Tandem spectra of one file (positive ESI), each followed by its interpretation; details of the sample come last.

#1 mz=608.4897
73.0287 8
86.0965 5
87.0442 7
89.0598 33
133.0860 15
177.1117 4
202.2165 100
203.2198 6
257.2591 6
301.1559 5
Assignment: Small ions: 89.0598 C4H9O2+, 87.0442 C4H7O2+, 73.0287 C3H5O2+. Often a marker: 89.0598 (polyethylene glycol unit); isomers are possible. No formula scored well. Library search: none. RT = 279 s

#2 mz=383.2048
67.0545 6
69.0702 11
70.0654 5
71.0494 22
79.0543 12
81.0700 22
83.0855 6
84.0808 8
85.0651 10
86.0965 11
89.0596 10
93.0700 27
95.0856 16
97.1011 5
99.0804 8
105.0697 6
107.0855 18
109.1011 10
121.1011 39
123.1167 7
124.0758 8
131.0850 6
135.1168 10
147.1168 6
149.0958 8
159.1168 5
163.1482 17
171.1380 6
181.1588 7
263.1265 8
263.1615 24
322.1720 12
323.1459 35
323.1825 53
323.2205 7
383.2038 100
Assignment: Small ions: 171.1380 C10H19O2+, 163.1482 C12H19+, 159.1168 C12H15+, 149.0958 C10H13O+, 147.1168 C11H15+, 135.1168 C10H15+, 131.0850 C10H11+, 124.0758 C7H10NO+, 123.1167 C9H15+, 121.1011 C9H13+, 109.1011 C8H13+, 107.0855 C8H11+, 105.0697 C8H9+, 99.0804 C6H11O+, 97.1011 C7H13+, 95.0856 C7H11+, 93.0700 C7H9+, 89.0596 C4H9O2+, 86.0965 C5H12N+, 85.0651 C5H9O+, 84.0808 C5H10N+, 83.0855 C6H11+, 81.0700 C6H9+, 79.0543 C6H7+, 71.0494 C4H7O+, 70.0654 C4H8N+, 69.0702 C5H9+, 67.0545 C5H7+. Often a marker: 89.0596 (polyethylene glycol unit), 86.0965 (leucine or isoleucine immonium), 84.0808 (lysine or pipecolate immonium); isomers are possible. No formula scored well. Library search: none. RT = 285 s

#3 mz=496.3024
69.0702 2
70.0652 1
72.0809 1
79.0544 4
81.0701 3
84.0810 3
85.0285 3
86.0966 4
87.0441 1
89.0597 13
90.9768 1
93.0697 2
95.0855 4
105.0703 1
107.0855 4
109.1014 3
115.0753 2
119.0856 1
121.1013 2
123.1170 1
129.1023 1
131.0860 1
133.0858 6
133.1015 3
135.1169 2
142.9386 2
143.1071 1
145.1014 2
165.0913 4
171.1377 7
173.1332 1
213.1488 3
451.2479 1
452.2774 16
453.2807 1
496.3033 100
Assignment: Small ions: 173.1332 C13H17+, 165.0913 C10H13O2+, 145.1014 C11H13+, 143.1071 C8H15O2+, 135.1169 C10H15+, 131.0860 C10H11+, 129.1023 C6H13N2O+, 123.1170 C9H15+, 121.1013 C9H13+, 119.0856 C9H11+, 115.0753 C6H11O2+, 109.1014 C8H13+, 107.0855 C8H11+, 105.0703 C8H9+, 95.0855 C7H11+, 93.0697 C7H9+, 89.0597 C4H9O2+, 87.0441 C4H7O2+, 86.0966 C5H12N+, 85.0285 C4H5O2+, 84.0810 C5H10N+, 81.0701 C6H9+, 79.0544 C6H7+, 72.0809 C4H10N+, 70.0652 C4H8N+, 69.0702 C5H9+. Often a marker: 89.0597 (polyethylene glycol unit), 86.0966 (leucine or isoleucine immonium), 84.0810 (lysine or pipecolate immonium); isomers are possible. Formula candidates: C23H47NO8P+ 0.43. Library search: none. RT = 287 s

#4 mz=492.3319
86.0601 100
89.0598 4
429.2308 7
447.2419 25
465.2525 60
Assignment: Best ion formula, uncertain: C28H46NO6+. (p = 0.80). RT = 288 s.
Peak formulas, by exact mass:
- 86.0601 = C4H8NO+

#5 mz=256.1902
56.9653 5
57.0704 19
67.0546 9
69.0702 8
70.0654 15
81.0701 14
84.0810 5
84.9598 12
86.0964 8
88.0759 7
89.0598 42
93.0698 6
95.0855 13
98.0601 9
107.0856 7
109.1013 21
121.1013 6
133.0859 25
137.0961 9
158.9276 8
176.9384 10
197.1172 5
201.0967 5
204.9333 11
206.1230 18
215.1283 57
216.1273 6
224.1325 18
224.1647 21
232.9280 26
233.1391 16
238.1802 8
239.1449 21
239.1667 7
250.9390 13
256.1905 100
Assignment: Best ion formula, uncertain: C14H26NO3+. (p = 0.84). RT = 292 s.
Peak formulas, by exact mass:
- 256.1905 = C14H26NO3+ precursor
- 238.1802 = C14H24NO2+ loss of H2O
- 224.1647 = C13H22NO2+ loss of CH4O
- 197.1172 = C11H17O3+ loss of C3H9N
- 137.0961 = C9H13O+
- 121.1013 = C9H13+
- 109.1013 = C8H13+
- 107.0856 = C8H11+
- 98.0601 = C5H8NO+
- 95.0855 = C7H11+
- 93.0698 = C7H9+
- 88.0759 = C4H10NO+
- 86.0964 = C5H12N+
- 84.0810 = C5H10N+
- 81.0701 = C6H9+
- 70.0654 = C4H8N+
- 69.0702 = C5H9+
- 67.0546 = C5H7+
- 57.0704 = C4H9+

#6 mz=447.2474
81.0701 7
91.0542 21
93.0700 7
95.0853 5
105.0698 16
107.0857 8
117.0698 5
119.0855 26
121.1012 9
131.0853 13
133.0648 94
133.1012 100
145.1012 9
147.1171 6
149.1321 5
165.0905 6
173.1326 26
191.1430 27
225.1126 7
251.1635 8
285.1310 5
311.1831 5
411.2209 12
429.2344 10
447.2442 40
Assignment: Small ions: 173.1326 C13H17+, 147.1171 C11H15+, 145.1012 C11H13+, 131.0853 C10H11+, 121.1012 C9H13+, 119.0855 C9H11+, 117.0698 C9H9+, 107.0857 C8H11+, 105.0698 C8H9+, 95.0853 C7H11+, 93.0700 C7H9+, 91.0542 C7H7+, 81.0701 C6H9+. Often a marker: 91.0542 (benzyl or tropylium); isomers are possible. Formula candidates: C24H35N2O6+ 0.36. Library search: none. RT = 295 s

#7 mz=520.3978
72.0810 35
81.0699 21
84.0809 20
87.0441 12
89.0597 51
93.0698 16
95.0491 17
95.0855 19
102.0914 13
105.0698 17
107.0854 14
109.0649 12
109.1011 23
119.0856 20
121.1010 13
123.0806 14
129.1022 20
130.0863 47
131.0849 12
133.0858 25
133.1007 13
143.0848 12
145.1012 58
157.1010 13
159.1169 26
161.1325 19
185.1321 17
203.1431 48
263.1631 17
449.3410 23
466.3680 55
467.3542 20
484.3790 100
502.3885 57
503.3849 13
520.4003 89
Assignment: Best ion formula, uncertain: C31H54NO5+. (p = 0.55). RT = 305 s.
Peak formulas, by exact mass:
- 520.4003 = C31H54NO5+ precursor
- 502.3885 = C31H52NO4+ loss of H2O
- 484.3790 = C31H50NO3+ loss of 2 H2O
- 466.3680 = C31H48NO2+ loss of 3 H2O
- 449.3410 = C31H45O2+ loss of H9NO3
- 263.1631 = C16H23O3+
- 203.1431 = C14H19O+
- 185.1321 = C14H17+
- 161.1325 = C12H17+
- 159.1169 = C12H15+
- 157.1010 = C12H13+
- 145.1012 = C11H13+
- 143.0848 = C11H11+
- 131.0849 = C10H11+
- 130.0863 = C6H12NO2+
- 123.0806 = C8H11O+
- 121.1010 = C9H13+
- 119.0856 = C9H11+
- 109.1011 = C8H13+
- 109.0649 = C7H9O+
- 107.0854 = C8H11+
- 105.0698 = C8H9+
- 102.0914 = C5H12NO+
- 95.0855 = C7H11+
- 95.0491 = C6H7O+
- 93.0698 = C7H9+
- 87.0441 = C4H7O2+
- 84.0809 = C5H10N+
- 81.0699 = C6H9+
- 72.0810 = C4H10N+

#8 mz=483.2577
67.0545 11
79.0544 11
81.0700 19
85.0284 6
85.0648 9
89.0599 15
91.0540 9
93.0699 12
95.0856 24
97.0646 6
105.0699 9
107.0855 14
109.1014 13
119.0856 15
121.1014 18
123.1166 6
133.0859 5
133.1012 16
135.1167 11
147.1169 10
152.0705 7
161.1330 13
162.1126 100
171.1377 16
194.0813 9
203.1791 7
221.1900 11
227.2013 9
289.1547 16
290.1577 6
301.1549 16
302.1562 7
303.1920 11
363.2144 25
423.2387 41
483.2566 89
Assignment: Small ions: 171.1377 C10H19O2+, 162.1126 C7H16NO3+, 161.1330 C12H17+, 152.0705 C8H10NO2+, 147.1169 C11H15+, 135.1167 C10H15+, 123.1166 C9H15+, 121.1014 C9H13+, 119.0856 C9H11+, 109.1014 C8H13+, 107.0855 C8H11+, 105.0699 C8H9+, 97.0646 C6H9O+, 95.0856 C7H11+, 93.0699 C7H9+, 91.0540 C7H7+, 89.0599 C4H9O2+, 85.0648 C5H9O+, 85.0284 C4H5O2+, 81.0700 C6H9+, 79.0544 C6H7+, 67.0545 C5H7+. Often a marker: 89.0599 (polyethylene glycol unit); isomers are possible. No formula scored well. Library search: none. RT = 317 s

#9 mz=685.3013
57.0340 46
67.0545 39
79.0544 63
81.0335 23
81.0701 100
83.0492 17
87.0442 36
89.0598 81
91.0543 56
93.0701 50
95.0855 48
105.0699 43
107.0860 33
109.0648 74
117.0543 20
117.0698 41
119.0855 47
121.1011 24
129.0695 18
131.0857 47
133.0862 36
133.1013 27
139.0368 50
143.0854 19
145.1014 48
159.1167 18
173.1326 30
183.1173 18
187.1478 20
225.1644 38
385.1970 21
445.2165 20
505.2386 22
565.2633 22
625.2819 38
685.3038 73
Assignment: Losses from the precursor: C2H4O2 to 625.2819, C6H12O6 to 505.2386. Small ions: 173.1326 C13H17+, 159.1167 C12H15+, 145.1014 C11H13+, 143.0854 C11H11+, 131.0857 C10H11+, 129.0695 C10H9+, 121.1011 C9H13+, 119.0855 C9H11+, 117.0698 C9H9+, 117.0543 C5H9O3+, 109.0648 C7H9O+, 107.0860 C8H11+, 105.0699 C8H9+, 95.0855 C7H11+, 93.0701 C7H9+, 91.0543 C7H7+, 89.0598 C4H9O2+, 87.0442 C4H7O2+, 83.0492 C5H7O+, 81.0701 C6H9+, 81.0335 C5H5O+, 79.0544 C6H7+, 67.0545 C5H7+, 57.0340 C3H5O+. Often a marker: 91.0543 (benzyl or tropylium), 89.0598 (polyethylene glycol unit); isomers are possible. Formula candidates: C40H45O10+ 0.36. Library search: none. RT = 317 s

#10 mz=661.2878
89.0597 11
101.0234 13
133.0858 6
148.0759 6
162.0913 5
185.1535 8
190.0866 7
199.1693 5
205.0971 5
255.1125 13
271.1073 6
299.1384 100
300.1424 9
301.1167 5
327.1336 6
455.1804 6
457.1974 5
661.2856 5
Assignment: Small ions: 101.0234 C4H5O3+, 89.0597 C4H9O2+. No formula scored well. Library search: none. RT = 333 s

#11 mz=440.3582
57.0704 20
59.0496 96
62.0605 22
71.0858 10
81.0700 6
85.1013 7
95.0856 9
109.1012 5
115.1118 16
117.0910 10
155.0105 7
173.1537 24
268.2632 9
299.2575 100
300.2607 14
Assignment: Ion formula C22H50NO7+; adduct and structure open. (p = 0.96). RT = 350 s.
Peak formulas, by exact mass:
- 173.1537 = C10H21O2+
- 117.0910 = C6H13O2+
- 115.1118 = C7H15O+
- 109.1012 = C8H13+
- 95.0856 = C7H11+
- 85.1013 = C6H13+
- 81.0700 = C6H9+
- 71.0858 = C5H11+
- 59.0496 = C3H7O+
- 57.0704 = C4H9+

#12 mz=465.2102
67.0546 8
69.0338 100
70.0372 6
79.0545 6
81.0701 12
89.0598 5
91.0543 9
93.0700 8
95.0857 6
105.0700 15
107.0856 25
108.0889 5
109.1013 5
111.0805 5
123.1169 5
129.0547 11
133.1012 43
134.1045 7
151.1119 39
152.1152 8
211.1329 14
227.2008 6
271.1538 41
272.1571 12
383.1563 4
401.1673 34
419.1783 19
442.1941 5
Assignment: Small ions: 151.1119 C10H15O+, 129.0547 C6H9O3+, 123.1169 C9H15+, 109.1013 C8H13+, 107.0856 C8H11+, 105.0700 C8H9+, 95.0857 C7H11+, 93.0700 C7H9+, 91.0543 C7H7+, 89.0598 C4H9O2+, 81.0701 C6H9+, 79.0545 C6H7+, 69.0338 C4H5O+, 67.0546 C5H7+. No formula scored well. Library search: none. RT = 351 s

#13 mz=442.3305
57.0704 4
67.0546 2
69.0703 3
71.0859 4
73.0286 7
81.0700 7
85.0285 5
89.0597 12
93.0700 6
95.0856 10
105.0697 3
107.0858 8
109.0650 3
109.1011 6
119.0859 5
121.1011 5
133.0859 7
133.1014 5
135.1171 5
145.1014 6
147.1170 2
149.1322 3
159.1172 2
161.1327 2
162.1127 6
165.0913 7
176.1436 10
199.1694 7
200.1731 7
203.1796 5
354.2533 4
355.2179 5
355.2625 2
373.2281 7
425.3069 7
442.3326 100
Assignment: Best ion formula, uncertain: C28H44NO3+. (p = 0.55). RT = 354 s.
Peak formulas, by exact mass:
- 442.3326 = C28H44NO3+ precursor
- 355.2625 = C24H35O2+ loss of C4H9NO
- 203.1796 = C15H23+
- 199.1694 = C12H23O2+
- 176.1436 = C12H18N+
- 165.0913 = C10H13O2+
- 162.1127 = C7H16NO3+
- 161.1327 = C12H17+
- 159.1172 = C12H15+
- 149.1322 = C11H17+
- 147.1170 = C11H15+
- 145.1014 = C11H13+
- 135.1171 = C10H15+
- 121.1011 = C9H13+
- 119.0859 = C9H11+
- 109.1011 = C8H13+
- 109.0650 = C7H9O+
- 107.0858 = C8H11+
- 105.0697 = C8H9+
- 95.0856 = C7H11+
- 93.0700 = C7H9+
- 85.0285 = C4H5O2+
- 81.0700 = C6H9+
- 73.0286 = C3H5O2+
- 71.0859 = C5H11+
- 69.0703 = C5H9+
- 67.0546 = C5H7+
- 57.0704 = C4H9+

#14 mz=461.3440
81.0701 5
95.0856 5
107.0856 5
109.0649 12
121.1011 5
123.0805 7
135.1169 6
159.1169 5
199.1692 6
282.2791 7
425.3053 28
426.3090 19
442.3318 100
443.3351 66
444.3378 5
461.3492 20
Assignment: Losses from the precursor: H2O to 443.3351. Small ions: 135.1169 C10H15+, 123.0805 C8H11O+, 121.1011 C9H13+, 109.0649 C7H9O+, 107.0856 C8H11+, 95.0856 C7H11+, 81.0701 C6H9+. No formula scored well. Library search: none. RT = 354 s

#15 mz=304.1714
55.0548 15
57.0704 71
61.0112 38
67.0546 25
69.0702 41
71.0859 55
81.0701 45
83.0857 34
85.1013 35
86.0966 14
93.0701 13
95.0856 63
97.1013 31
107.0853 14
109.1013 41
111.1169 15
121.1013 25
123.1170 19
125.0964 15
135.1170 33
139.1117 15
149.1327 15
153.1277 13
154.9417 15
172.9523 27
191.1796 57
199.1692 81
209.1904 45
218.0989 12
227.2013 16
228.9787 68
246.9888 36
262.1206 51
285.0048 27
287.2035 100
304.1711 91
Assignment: Small ions: 153.1277 C10H17O+, 149.1327 C11H17+, 139.1117 C9H15O+, 135.1170 C10H15+, 125.0964 C8H13O+, 123.1170 C9H15+, 121.1013 C9H13+, 111.1169 C8H15+, 109.1013 C8H13+, 107.0853 C8H11+, 97.1013 C7H13+, 95.0856 C7H11+, 93.0701 C7H9+, 86.0966 C5H12N+, 85.1013 C6H13+, 83.0857 C6H11+, 81.0701 C6H9+, 71.0859 C5H11+, 69.0702 C5H9+, 67.0546 C5H7+, 57.0704 C4H9+, 55.0548 C4H7+. No formula scored well. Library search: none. RT = 356 s

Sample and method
Sample origin: Homo sapiens
MS platform: Q Exactive
Study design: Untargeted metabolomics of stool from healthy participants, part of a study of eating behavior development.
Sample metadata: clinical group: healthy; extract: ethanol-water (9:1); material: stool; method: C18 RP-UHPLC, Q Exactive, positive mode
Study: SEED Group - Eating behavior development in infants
Keywords: Metabolomics
